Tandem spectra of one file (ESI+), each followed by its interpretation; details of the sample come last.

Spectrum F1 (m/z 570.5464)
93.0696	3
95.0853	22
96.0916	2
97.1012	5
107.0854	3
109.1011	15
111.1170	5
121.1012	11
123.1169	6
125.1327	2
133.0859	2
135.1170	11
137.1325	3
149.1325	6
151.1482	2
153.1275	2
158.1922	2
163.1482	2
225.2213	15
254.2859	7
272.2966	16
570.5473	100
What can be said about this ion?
Low-mass fragments fit 163.1482 C12H19+, 153.1275 C10H17O+, 151.1482 C11H19+, 149.1325 C11H17+, 137.1325 C10H17+, 135.1170 C10H15+, 133.0859 C6H13O3+, 125.1327 C9H17+, 123.1169 C9H15+, 121.1012 C9H13+, 111.1170 C8H15+, 109.1011 C8H13+, 107.0854 C8H11+, 97.1012 C7H13+, 95.0853 C7H11+, 93.0696 C7H9+. No confident formula. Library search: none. Elutes at 1000 s.

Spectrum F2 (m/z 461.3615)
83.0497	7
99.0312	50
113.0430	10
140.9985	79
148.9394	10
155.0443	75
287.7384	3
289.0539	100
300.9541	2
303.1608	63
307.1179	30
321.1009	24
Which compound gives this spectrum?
Composition C29H49O4+; not identified further. A better scan would help confirm this. Much of the strong signal is not assigned to this ion. Elutes at 984 s.

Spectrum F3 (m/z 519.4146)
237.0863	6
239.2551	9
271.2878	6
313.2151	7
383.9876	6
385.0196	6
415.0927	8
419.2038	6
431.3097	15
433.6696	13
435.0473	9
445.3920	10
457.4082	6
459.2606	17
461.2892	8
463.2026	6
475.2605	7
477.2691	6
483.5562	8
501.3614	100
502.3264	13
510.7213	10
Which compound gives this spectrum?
Best ion formula, uncertain: C31H55N2O4+. A better scan would help confirm this. Much of the strong signal is not assigned to this ion. Elutes at 1009 s.

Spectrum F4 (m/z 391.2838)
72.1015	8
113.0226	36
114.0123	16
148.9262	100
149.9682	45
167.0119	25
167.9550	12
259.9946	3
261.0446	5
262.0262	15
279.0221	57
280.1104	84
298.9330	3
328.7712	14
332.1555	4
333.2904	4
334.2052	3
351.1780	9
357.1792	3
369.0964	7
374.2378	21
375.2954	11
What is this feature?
Best ion formula, uncertain: C24H39O4+. Much of the strong signal is not assigned to this ion. Elutes at 1051 s.

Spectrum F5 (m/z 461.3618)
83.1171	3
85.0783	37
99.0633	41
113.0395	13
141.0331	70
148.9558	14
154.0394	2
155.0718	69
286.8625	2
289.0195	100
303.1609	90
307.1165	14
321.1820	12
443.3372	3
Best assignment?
Composition C29H49O4+; not identified further. A better scan would help confirm this. Much of the strong signal is not assigned to this ion. Elutes at 1006 s.

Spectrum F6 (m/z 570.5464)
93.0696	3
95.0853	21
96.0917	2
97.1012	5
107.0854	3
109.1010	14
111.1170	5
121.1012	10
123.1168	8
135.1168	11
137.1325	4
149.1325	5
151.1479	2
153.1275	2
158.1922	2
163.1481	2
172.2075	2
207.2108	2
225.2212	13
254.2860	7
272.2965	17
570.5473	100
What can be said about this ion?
Low-mass fragments fit 163.1481 C12H19+, 153.1275 C10H17O+, 151.1479 C11H19+, 149.1325 C11H17+, 137.1325 C10H17+, 135.1168 C10H15+, 123.1168 C9H15+, 121.1012 C9H13+, 111.1170 C8H15+, 109.1010 C8H13+, 107.0854 C8H11+, 97.1012 C7H13+, 95.0853 C7H11+, 93.0696 C7H9+. No confident formula. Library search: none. Elutes at 1014 s.

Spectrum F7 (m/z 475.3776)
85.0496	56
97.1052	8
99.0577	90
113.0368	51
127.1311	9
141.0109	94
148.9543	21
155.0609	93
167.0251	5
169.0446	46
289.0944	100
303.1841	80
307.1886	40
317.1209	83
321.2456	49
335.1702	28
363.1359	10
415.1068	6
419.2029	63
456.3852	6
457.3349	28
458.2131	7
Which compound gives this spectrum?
Best ion formula, uncertain: C30H51O4+. A better scan would help confirm this. Much of the strong signal is not assigned to this ion. Elutes at 1037 s.

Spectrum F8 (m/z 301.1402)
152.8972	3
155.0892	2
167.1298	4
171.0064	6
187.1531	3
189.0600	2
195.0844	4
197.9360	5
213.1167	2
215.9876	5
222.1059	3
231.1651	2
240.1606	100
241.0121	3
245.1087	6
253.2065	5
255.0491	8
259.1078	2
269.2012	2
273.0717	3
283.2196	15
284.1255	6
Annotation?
Composition C16H22NaO4+; not identified further. This ion alone may not settle the call. Elutes at 1033 s.

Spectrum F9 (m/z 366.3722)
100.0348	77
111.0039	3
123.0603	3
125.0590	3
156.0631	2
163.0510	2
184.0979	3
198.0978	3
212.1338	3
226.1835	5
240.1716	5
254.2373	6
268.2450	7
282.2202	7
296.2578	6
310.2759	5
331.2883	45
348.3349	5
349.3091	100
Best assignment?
Composition C24H48NO+; not identified further. A better scan would help confirm this. Much of the strong signal is not assigned to this ion. Elutes at 993 s.

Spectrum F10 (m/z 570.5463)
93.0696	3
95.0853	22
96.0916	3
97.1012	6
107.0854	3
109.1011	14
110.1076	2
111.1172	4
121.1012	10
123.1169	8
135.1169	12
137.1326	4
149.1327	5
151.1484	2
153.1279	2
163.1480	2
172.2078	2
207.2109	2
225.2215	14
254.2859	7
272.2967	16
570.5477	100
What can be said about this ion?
Low-mass fragments fit 163.1480 C12H19+, 153.1279 C10H17O+, 151.1484 C11H19+, 149.1327 C11H17+, 137.1326 C10H17+, 135.1169 C10H15+, 123.1169 C9H15+, 121.1012 C9H13+, 111.1172 C8H15+, 109.1011 C8H13+, 107.0854 C8H11+, 97.1012 C7H13+, 95.0853 C7H11+, 93.0696 C7H9+. No confident formula. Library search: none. Elutes at 1032 s.

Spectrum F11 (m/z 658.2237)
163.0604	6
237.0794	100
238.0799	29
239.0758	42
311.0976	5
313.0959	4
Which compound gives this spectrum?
Ranked ion formulas (unconfirmed): C34H37NNaO11+ 0.09. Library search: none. Elutes at 990 s.

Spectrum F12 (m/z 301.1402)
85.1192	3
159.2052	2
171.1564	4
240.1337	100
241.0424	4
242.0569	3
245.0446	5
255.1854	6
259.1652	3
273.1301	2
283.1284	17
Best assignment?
Composition C16H22NaO4+; not identified further. This ion alone may not settle the call. Elutes at 992 s.

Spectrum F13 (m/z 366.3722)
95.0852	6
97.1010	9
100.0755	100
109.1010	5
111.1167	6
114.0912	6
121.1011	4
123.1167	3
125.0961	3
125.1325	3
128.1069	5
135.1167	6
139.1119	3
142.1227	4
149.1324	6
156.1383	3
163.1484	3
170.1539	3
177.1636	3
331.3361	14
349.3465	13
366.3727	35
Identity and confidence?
Tentatively the lipid FA 24:1 amide (C24H47NO, [M+H]+). Confidence 0.59. Elutes at 993 s.
Assigned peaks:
m/z 366.3727 C24H48NO+ precursor
m/z 349.3465 C24H45O+ (NH3 lost)
m/z 331.3361 C24H43+ (H2O + NH3 lost)
m/z 149.1324 C11H17+
m/z 142.1227 C8H16NO+
m/z 135.1167 C10H15+
m/z 128.1069 C7H14NO+
m/z 121.1011 C9H13+
m/z 114.0912 C6H12NO+
m/z 111.1167 C8H15+
m/z 109.1010 C8H13+
m/z 100.0755 C5H10NO+
m/z 97.1010 C7H13+
m/z 95.0852 C7H11+

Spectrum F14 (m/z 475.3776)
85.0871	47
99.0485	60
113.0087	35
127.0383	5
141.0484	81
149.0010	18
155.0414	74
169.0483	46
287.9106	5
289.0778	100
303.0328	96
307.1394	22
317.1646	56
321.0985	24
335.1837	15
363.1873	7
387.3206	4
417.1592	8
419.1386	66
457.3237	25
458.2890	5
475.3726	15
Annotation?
Composition C30H51O4+; not identified further. A better scan would help confirm this. Much of the strong signal is not assigned to this ion. Elutes at 1046 s.

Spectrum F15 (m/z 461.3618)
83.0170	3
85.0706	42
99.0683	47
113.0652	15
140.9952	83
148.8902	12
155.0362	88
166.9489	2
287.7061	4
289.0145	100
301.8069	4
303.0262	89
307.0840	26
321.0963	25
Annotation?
Composition C29H49O4+; not identified further. A better scan would help confirm this. Much of the strong signal is not assigned to this ion. Elutes at 995 s.

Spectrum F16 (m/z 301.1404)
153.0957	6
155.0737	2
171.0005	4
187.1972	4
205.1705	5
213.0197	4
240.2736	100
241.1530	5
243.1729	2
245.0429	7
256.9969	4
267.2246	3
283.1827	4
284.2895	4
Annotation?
Composition C16H22NaO4+; not identified further. This ion alone may not settle the call. Elutes at 1056 s.

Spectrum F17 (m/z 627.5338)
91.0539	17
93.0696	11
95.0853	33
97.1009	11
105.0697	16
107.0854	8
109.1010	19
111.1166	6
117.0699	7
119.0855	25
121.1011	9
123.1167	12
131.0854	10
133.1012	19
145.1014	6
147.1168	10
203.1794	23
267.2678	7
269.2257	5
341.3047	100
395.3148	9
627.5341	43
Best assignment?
Best ion formula, uncertain: C41H71O4+. Elutes at 1021 s.
Assigned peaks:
m/z 627.5341 C41H71O4+ precursor
m/z 395.3148 C24H43O4+
m/z 341.3047 C21H41O3+
m/z 269.2257 C20H29+
m/z 267.2678 C18H35O+
m/z 203.1794 C15H23+
m/z 147.1168 C11H15+
m/z 145.1014 C11H13+
m/z 133.1012 C10H13+
m/z 131.0854 C10H11+
m/z 123.1167 C9H15+
m/z 121.1011 C9H13+
m/z 119.0855 C9H11+
m/z 117.0699 C9H9+
m/z 111.1166 C8H15+
m/z 109.1010 C8H13+
m/z 107.0854 C8H11+
m/z 105.0697 C8H9+
m/z 97.1009 C7H13+
m/z 95.0853 C7H11+
m/z 93.0696 C7H9+
m/z 91.0539 C7H7+

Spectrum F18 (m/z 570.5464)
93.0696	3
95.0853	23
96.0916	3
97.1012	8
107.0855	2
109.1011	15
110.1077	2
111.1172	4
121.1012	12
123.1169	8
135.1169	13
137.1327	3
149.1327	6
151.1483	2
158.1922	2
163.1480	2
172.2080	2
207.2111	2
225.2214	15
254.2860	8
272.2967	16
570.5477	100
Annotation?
Low-mass fragments fit 163.1480 C12H19+, 151.1483 C11H19+, 149.1327 C11H17+, 137.1327 C10H17+, 135.1169 C10H15+, 123.1169 C9H15+, 121.1012 C9H13+, 111.1172 C8H15+, 109.1011 C8H13+, 107.0855 C8H11+, 97.1012 C7H13+, 95.0853 C7H11+, 93.0696 C7H9+. No confident formula. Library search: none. Elutes at 988 s.

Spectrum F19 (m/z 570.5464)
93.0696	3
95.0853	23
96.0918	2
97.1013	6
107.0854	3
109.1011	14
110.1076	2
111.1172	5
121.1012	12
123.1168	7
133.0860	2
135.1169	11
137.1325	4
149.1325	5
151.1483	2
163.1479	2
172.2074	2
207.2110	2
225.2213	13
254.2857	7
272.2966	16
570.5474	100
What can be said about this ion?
Low-mass fragments fit 163.1479 C12H19+, 151.1483 C11H19+, 149.1325 C11H17+, 137.1325 C10H17+, 135.1169 C10H15+, 133.0860 C6H13O3+, 123.1168 C9H15+, 121.1012 C9H13+, 111.1172 C8H15+, 109.1011 C8H13+, 107.0854 C8H11+, 97.1013 C7H13+, 95.0853 C7H11+, 93.0696 C7H9+. No confident formula. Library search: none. Elutes at 1042 s.

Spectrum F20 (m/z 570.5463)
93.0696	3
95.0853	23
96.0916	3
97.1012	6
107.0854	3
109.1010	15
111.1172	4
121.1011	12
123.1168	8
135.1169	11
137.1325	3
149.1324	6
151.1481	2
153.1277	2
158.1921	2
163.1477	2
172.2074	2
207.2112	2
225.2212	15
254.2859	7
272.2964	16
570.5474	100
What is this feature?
Low-mass fragments fit 163.1477 C12H19+, 153.1277 C10H17O+, 151.1481 C11H19+, 149.1324 C11H17+, 137.1325 C10H17+, 135.1169 C10H15+, 123.1168 C9H15+, 121.1011 C9H13+, 111.1172 C8H15+, 109.1010 C8H13+, 107.0854 C8H11+, 97.1012 C7H13+, 95.0853 C7H11+, 93.0696 C7H9+. No confident formula. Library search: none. Elutes at 1022 s.

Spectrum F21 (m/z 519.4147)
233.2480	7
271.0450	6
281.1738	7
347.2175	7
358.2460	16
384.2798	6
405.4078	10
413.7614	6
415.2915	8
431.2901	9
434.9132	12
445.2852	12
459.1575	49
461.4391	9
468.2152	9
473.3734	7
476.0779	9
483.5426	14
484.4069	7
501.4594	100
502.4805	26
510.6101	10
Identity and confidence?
Best ion formula, uncertain: C31H55N2O4+. A better scan would help confirm this. Much of the strong signal is not assigned to this ion. Elutes at 987 s.

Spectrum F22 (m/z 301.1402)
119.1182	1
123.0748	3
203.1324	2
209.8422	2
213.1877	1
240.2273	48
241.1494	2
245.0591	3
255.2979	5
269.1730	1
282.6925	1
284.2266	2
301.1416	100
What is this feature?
Composition C16H22NaO4+; not identified further. This ion alone may not settle the call. Elutes at 1023 s.

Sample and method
Sample origin: Homo sapiens
Acquired on: LTQ Velos ETD
Preparation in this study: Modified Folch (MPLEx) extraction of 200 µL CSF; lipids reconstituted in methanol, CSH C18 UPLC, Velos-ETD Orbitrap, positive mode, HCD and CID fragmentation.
Material: cerebrospinal fluid
Clinical group: undiagnosed disease patient or family member
Method: lipidomics LC-MS/MS positive mode
Dataset: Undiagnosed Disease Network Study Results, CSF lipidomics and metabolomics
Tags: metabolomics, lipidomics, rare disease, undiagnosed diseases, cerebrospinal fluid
